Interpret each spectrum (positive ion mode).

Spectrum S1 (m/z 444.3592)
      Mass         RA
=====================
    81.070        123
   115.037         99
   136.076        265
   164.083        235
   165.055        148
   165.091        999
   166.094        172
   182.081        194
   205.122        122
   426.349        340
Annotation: Precursor loses H2O to 426.349. Tentative formulas, best first: C27H46N3O2+ 0.88. Top candidate: [M+H]+ of C27H45N3O2. Under C27H46N3O2+: fragments: 426.349 C27H44N3O+, 205.122 C13H17O2+, 165.091 C10H13O2+, 136.076 C8H10NO+, 81.070 C6H9+. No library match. It comes off at 7.1 min.

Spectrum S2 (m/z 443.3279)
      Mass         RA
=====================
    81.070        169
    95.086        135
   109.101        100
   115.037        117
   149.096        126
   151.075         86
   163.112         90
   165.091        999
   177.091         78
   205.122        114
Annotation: Small ions: 165.091 C10H13O2+, 163.112 C11H15O+, 151.075 C9H11O2+, 149.096 C10H13O+, 109.101 C8H13+, 95.086 C7H11+, 81.070 C6H9+. No formula scored well. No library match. It comes off at 7.1 min.

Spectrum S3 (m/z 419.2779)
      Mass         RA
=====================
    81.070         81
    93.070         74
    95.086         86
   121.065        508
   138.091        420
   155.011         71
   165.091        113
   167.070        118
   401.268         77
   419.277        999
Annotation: Tentative composition C25H39O5+. A better scan would help confirm this. It comes off at 7.1 min.
Peak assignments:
- m/z 81.070 C6H9+
- m/z 93.070 C7H9+
- m/z 95.086 C7H11+
- m/z 121.065 C8H9O+
- m/z 165.091 C10H13O2+
- m/z 167.070 C9H11O3+
- m/z 401.268 C25H37O4+ (loss of H2O)
- m/z 419.277 precursor

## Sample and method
Listed for the study as a whole: Homo sapiens, Solanum lycopersicum
Instrument: Q Exactive
Study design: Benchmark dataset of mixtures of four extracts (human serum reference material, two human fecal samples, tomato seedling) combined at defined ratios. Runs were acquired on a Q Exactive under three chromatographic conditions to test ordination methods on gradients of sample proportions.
This injection: group: mixture percent fecal 1_fecal 2_tomato_serum: 40_20_20_20; material: mixture of extracts; extract: 70/30 methanol/water, SPE; method: C18-RTshift chromatography, positive mode, Q Exactive
Data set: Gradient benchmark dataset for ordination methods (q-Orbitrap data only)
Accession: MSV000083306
